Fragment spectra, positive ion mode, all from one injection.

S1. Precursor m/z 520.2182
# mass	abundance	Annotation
326.1746	100	C20H24NO3+
502.2062	60	C26H32NO9+ (H2O lost)
520.2170	43	precursor
324.1593	31	C20H22NO3+
308.1667	30	C20H22NO2+
503.2108	24
327.1778	23
344.1760	16
254.1139	8
342.1759	7
Result: Ion C26H34NO10+, likely [M+H]+ of C26H33NO10; structure open. A better scan would help confirm this. Confidence 0.81. It comes off at 75 s.
Ranked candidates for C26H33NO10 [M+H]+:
- O=C(O)C1OC(Oc2ccc3c4c2OC2C(O)CCC5(O)C(C3)N(CC3CC3)CCC425)C(O)C(O)C1O 0.14
- something else 0.86

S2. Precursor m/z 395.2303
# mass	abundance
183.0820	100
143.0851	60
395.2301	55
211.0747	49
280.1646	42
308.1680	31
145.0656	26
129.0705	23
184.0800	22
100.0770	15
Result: Best ion formula, uncertain: C24H31N2O3+. It comes off at 178 s.

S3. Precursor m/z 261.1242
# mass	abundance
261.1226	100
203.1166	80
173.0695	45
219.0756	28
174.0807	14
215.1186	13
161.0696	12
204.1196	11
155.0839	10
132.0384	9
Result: Neutral losses: CH2O2 to 215.1186. Ranked ion formulas (unconfirmed): C14H17N2O3+ (score 0.60, explains 59%). Under C14H17N2O3+: peaks explained: 219.0756 C11H11N2O3+, 215.1186 C13H15N2O+, 203.1166 C12H15N2O+, 173.0695 C10H9N2O+, 161.0696 C9H9N2O+, 155.0839 C12H11+. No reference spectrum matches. It comes off at 234 s.

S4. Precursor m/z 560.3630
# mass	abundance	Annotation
501.2933	100	C24H47NaO7P+ (C3H9N lost)
104.1068	35	C5H14NO+
146.9842	33	C4H4O4P+
502.2928	29	C23H46NNaO7P+ (C4H10 lost)
355.3168	25
356.3270	18
184.0574	11	C6H11NNaO4+
305.2461	6
176.9953	6
194.1790	6
Result: Tentatively the lipid LPC 19:0 (C27H56NO7P, [M+Na]+). Confidence 0.55. It comes off at 396 s.

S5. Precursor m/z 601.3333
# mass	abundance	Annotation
341.3052	100	C21H41O3+
342.3087	33
155.0080	18
199.0194	12
173.0231	10
98.9854	6	H4O4P+
261.0375	5
341.2143	5	C15H33O8+
104.1096	5
343.3106	4
Result: Likely the lipid LPI 18:0 (C27H53O12P, [M+H]+). Confidence 0.74. It comes off at 405 s.

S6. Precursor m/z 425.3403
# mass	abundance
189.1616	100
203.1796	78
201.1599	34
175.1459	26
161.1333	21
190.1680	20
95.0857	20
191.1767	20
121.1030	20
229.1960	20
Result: Composition C29H45O2+; not identified further. Another ion of the same compound would help confirm this. Much of the strong signal is not assigned to this ion. It comes off at 411 s.

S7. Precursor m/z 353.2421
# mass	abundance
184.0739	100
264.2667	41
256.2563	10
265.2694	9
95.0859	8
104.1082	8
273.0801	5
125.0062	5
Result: Low-mass fragments fit 104.1082 C5H14NO+, 95.0859 C7H11+. No formula scored well. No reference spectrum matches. It comes off at 442 s.

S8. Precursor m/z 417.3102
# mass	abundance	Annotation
342.2758	100	C23H36NO+ (C2H5NO2 lost)
146.0604	47	C9H8NO+
343.2820	20
134.0607	14	C8H8NO+
160.0732	13
130.0633	9
324.2544	7	C19H34NO3+ (C6H7N lost)
147.0633	6
132.0379	5
170.1031	4
Result: Best ion formula, uncertain: C25H41N2O3+. Confidence 0.65. It comes off at 448 s.

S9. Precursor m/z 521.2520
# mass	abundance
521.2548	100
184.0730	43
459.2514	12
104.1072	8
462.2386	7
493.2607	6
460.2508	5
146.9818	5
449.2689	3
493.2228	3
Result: Neutral losses: CO to 493.2607. Ranked ion formulas (unconfirmed): C27H38KN4O4+ (score 0.60, explains 96%). Top candidate: [M+K]+ of C27H38N4O4. Under C27H38KN4O4+: fragment formulas: 493.2607 C26H38KN4O3+, 493.2228 C25H34KN4O4+, 459.2514 C26H36KN4O+, 449.2689 C25H38KN4O+, 104.1072 C5H14NO+. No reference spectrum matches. It comes off at 451 s.

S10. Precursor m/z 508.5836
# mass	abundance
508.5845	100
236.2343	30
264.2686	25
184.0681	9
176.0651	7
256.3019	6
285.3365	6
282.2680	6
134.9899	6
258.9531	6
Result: Best ion formula, uncertain: C35H74N+. A better scan would help confirm this. It comes off at 538 s.

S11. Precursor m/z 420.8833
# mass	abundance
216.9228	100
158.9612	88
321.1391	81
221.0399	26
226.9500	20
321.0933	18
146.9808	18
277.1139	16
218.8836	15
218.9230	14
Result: Reads as inorganic or metal-containing ion. Confidence 0.80. It comes off at 542 s.

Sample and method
Source given for the study: animalia
Acquired on: maXis
Preparation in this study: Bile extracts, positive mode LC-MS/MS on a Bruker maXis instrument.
Method: positive mode LC-MS/MS, maXis
Material: bile
Study: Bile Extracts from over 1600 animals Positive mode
